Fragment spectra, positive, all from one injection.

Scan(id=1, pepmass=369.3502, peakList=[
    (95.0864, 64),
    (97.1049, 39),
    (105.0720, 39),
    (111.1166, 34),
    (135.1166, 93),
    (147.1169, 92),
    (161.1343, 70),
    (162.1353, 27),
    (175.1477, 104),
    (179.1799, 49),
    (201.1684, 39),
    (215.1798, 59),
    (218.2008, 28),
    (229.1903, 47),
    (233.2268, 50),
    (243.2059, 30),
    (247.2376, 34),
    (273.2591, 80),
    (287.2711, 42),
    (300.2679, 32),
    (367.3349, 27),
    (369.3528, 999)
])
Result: Tentatively Cholesterol, CC(C)CCCC(C)C1CCC2C3CC=C4CC(O)CCC4(C)C3CCC12C or a related isomer (C27H46O, [M+H-H2O]+). Retention 9.6 min.

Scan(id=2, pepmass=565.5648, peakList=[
    (116.0980, 18),
    (121.0945, 16),
    (264.2671, 20),
    (281.2972, 120),
    (282.2801, 550, "C18H36NO+"),
    (282.3281, 18),
    (283.2786, 66),
    (284.2954, 26, "C18H38NO+"),
    (299.3036, 196, "C18H39N2O+"),
    (300.3075, 27),
    (308.2891, 19),
    (309.3267, 143, "C20H41N2+"),
    (310.3102, 536, "C20H40NO+"),
    (311.3119, 153),
    (312.3169, 18),
    (313.2731, 16),
    (325.2267, 26),
    (327.3360, 184, "C20H43N2O+"),
    (328.3365, 48),
    (355.2822, 24),
    (547.5776, 18),
    (565.5646, 999, "C36H73N2O2+ (precursor)")
])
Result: [M+H]+ of C36H72N2O2; probably N-[2-(hexadecanoylamino)ethyl]octadecanamide, CCCCCCCCCCCCCCCCCC(=O)NCCNC(=O)CCCCCCCCCCCCCCC or a near isomer. Retention 9.7 min.
Possible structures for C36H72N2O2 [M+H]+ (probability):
0.72 N-[2-(hexadecanoylamino)ethyl]octadecanamide, CCCCCCCCCCCCCCCCCC(=O)NCCNC(=O)CCCCCCCCCCCCCCC
0.28 other

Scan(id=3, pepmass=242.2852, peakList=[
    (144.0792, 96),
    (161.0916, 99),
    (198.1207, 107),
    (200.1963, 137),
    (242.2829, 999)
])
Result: Ion formula probably C16H36N+. Retention 9.9 min.

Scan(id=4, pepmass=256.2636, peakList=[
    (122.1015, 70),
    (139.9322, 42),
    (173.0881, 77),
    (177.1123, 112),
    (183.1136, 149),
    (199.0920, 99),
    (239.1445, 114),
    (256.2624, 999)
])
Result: Ion formula probably C16H34NO+. Retention 9.7 min.

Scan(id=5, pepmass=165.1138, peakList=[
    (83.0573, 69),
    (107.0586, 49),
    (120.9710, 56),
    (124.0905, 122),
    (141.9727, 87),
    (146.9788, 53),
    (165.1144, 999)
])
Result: Ion formula probably C8H13N4+. This scan alone may not settle the call. Retention 9.9 min.

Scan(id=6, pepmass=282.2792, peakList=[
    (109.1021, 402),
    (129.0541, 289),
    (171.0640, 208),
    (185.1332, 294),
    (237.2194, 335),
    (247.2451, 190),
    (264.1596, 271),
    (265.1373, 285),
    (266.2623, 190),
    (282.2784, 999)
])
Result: Ion formula probably C18H36NO+. Retention 9.8 min.

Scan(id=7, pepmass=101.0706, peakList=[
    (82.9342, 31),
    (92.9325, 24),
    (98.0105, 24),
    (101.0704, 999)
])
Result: Ion C4H9N2O+, likely [M+H]+ of C4H8N2O; structure open. Retention 9.9 min.

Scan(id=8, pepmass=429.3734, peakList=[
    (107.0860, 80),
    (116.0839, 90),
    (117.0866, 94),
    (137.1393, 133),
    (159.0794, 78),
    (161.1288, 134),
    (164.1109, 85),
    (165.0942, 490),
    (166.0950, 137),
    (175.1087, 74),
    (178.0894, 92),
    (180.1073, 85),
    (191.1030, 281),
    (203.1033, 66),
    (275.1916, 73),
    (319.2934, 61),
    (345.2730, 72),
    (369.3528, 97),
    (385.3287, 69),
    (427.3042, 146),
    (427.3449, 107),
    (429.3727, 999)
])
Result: Ion formula C29H49O2+; adduct and structure open. This scan alone may not settle the call. Much of the strong signal is not assigned to this ion. Retention 9.7 min.

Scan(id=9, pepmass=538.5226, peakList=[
    (135.1177, 75, "C10H15+"),
    (185.0723, 71),
    (189.1086, 73),
    (250.2526, 79, "C17H32N+"),
    (272.2679, 65),
    (278.2768, 155),
    (279.2881, 93),
    (281.2958, 197),
    (282.2761, 999, "C18H36NO+"),
    (283.2867, 91),
    (284.2617, 85),
    (299.3047, 135),
    (300.2850, 158),
    (307.1178, 70),
    (310.3127, 165),
    (328.3159, 72),
    (366.1870, 69),
    (371.1077, 66),
    (490.7963, 67),
    (517.4568, 72),
    (523.4700, 65),
    (536.5748, 91)
])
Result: Ion formula probably C34H68NO3+. Retention 9.8 min.

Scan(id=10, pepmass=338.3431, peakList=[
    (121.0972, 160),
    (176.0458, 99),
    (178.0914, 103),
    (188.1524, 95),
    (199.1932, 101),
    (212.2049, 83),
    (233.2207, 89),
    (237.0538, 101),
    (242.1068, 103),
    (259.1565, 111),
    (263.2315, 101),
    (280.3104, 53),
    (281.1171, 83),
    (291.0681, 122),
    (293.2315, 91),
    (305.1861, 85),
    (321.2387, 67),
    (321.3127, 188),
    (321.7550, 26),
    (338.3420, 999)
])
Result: Ion formula probably C22H44NO+. This scan alone may not settle the call. Retention 9.7 min.

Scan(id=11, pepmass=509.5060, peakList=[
    (183.2034, 106),
    (226.2161, 999, "C14H28NO+"),
    (226.2559, 79),
    (227.2198, 149),
    (244.2269, 503, "C14H30NO2+"),
    (245.2251, 77, "C18H29+"),
    (253.2708, 160),
    (254.2500, 855),
    (255.2561, 165),
    (267.2294, 63, "C17H31O2+"),
    (268.2675, 90),
    (271.2759, 138),
    (272.2560, 131, "C16H34NO2+"),
    (281.2968, 131),
    (282.2790, 653, "C18H36NO+"),
    (283.2593, 92),
    (299.3017, 301),
    (308.2896, 86),
    (309.3287, 93),
    (310.3135, 161),
    (491.4444, 86),
    (509.5035, 918, "C32H65N2O2+ (precursor)")
])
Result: Ion formula probably C32H65N2O2+. This scan alone may not settle the call. Retention 9.7 min.
Possible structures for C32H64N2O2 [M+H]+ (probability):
0.10 N-[2-(tetradecanoylamino)ethyl]hexadecanamide, CCCCCCCCCCCCCCCC(=O)NCCNC(=O)CCCCCCCCCCCCC
0.90 other

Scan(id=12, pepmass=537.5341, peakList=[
    (254.2496, 194),
    (268.2516, 56),
    (279.1905, 77),
    (280.2634, 65, "C18H34NO+"),
    (281.2942, 275, "C18H37N2+"),
    (282.2771, 999, "C18H36NO+"),
    (283.2812, 240),
    (298.2744, 75, "C18H36NO2+"),
    (299.3011, 182),
    (300.2849, 88),
    (300.3112, 82),
    (306.2872, 57),
    (310.3170, 127),
    (328.3184, 53, "C20H42NO2+"),
    (445.8234, 56),
    (475.3052, 54),
    (476.3062, 67),
    (489.8142, 89),
    (520.5086, 303, "C34H66NO2+ (NH3 lost)"),
    (521.5239, 95),
    (522.5321, 59),
    (537.5305, 610, "C34H69N2O2+ (precursor)")
])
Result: Ion C34H69N2O2+, likely [M+H]+ of C34H68N2O2; structure open. Retention 9.8 min.
Possible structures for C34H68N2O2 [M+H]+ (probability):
0.20 N-[2-(hexadecanoylamino)ethyl]hexadecanamide, CCCCCCCCCCCCCCCC(=O)NCCNC(=O)CCCCCCCCCCCCCCC
0.04 2-hexyl-N-[2-(2-hexyldecanoylamino)ethyl]decanamide, CCCCCCCCC(CCCCCC)C(=O)NCCNC(=O)C(CCCCCC)CCCCCCCC
0.03 2-[2-(hexadecanoylamino)ethyl]hexadecanamide, CCCCCCCCCCCCCCCC(=O)NCCC(CCCCCCCCCCCCCC)C(N)=O
0.73 other

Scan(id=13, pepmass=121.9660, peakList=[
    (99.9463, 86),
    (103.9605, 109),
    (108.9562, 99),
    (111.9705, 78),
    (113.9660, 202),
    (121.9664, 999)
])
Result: Likely inorganic or metal-containing ion. This scan alone may not settle the call. Retention 10.0 min.

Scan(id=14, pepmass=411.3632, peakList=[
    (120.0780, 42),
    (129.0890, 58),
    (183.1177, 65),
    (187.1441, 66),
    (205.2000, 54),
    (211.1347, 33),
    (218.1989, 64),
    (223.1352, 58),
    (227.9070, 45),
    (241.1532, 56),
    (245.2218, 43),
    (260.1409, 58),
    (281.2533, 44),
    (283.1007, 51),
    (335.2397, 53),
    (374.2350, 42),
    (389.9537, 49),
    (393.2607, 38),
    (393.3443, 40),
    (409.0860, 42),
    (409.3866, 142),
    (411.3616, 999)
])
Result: Ion formula probably C29H47O+. This scan alone may not settle the call. Retention 9.8 min.

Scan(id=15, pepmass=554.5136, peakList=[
    (95.0884, 80),
    (123.1194, 90),
    (193.1495, 89),
    (205.1072, 76),
    (253.2296, 80),
    (264.2667, 999, "C18H34N+"),
    (265.2734, 353),
    (272.2582, 74, "C16H34NO2+"),
    (282.2744, 102),
    (283.2661, 180),
    (300.2950, 140),
    (311.2602, 76),
    (325.2722, 80, "C20H37O3+"),
    (327.1921, 76),
    (507.4789, 76, "C33H63O3+ (CH5NO lost)"),
    (518.4906, 159, "C34H64NO2+ (2 H2O lost)"),
    (519.4303, 82),
    (519.5101, 144),
    (521.4115, 85),
    (536.5024, 994, "C34H66NO3+ (H2O lost)"),
    (537.5063, 576),
    (538.5130, 154)
])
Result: Likely the lipid Cer 34:1;O3 (C34H67NO4, [M+H]+). Retention 9.6 min.

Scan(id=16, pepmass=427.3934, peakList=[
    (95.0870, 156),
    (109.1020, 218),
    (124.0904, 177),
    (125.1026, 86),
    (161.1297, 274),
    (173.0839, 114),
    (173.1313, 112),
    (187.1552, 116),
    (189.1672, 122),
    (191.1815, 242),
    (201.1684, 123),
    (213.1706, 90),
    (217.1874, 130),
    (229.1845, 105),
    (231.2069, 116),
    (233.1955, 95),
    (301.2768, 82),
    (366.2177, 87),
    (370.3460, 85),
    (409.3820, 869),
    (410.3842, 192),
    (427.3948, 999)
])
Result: Ion formula C30H51O+; adduct and structure open. Retention 9.6 min.

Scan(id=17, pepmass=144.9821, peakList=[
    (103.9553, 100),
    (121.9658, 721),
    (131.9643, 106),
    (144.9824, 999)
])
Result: Ion formula probably C2H7ClO3P+. This scan alone may not settle the call. Retention 9.8 min.

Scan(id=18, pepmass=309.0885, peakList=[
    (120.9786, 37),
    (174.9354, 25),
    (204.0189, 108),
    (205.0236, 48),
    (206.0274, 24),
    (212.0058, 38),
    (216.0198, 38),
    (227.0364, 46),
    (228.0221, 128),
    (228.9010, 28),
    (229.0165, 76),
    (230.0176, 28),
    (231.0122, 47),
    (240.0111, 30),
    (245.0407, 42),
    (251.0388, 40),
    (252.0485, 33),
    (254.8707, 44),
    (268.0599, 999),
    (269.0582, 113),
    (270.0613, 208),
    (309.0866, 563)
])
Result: Ion formula probably C17H14ClN4+. This scan alone may not settle the call. Much of the strong signal is not assigned to this ion. Retention 9.9 min.

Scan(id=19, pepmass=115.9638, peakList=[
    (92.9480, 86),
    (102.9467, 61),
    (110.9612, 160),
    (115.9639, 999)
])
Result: Likely inorganic or metal-containing ion. This scan alone may not settle the call. Retention 10.0 min.

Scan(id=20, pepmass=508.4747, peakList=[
    (82.9896, 60),
    (183.2094, 93, "C13H27+"),
    (226.2159, 999, "C14H28NO+"),
    (227.2223, 157),
    (244.2247, 358, "C14H30NO2+"),
    (253.2581, 122),
    (254.2469, 766, "C16H32NO+"),
    (255.2552, 283),
    (265.1875, 55),
    (271.2751, 83),
    (272.2633, 222),
    (281.2965, 54),
    (282.2781, 686, "C18H36NO+"),
    (283.2802, 57),
    (299.2719, 59),
    (299.3018, 108),
    (300.3082, 117),
    (308.2997, 139),
    (309.2929, 54),
    (309.3209, 56),
    (447.3899, 70),
    (508.4741, 165, "C32H62NO3+ (precursor)")
])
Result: Likely the lipid Cer 32:2;O2 (C32H61NO3, [M+H]+). Retention 9.8 min.

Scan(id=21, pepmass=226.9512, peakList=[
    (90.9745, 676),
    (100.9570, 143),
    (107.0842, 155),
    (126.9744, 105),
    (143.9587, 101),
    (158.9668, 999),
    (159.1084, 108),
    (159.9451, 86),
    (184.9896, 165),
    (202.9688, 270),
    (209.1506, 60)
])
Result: Likely inorganic or metal-containing ion. Retention 9.9 min.

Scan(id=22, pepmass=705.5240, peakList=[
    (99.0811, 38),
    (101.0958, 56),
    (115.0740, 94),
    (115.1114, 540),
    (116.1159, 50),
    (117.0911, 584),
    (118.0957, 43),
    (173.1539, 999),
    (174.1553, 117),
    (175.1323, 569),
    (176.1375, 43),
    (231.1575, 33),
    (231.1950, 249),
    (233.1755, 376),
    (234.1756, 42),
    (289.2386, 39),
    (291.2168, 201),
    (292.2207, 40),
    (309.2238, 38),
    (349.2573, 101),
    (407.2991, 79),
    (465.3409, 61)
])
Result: Ranked ion formulas (unconfirmed): C37H73N2O10+ 0.09. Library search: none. Retention 9.7 min.

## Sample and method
Organism or sample type: Homo sapiens
MS platform: maXis
Preparation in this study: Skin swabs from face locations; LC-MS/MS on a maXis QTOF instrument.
Material: facial skin swab
Treatment: Colgate facial cleanser
Time: day 1, 24 hours after first use
Project: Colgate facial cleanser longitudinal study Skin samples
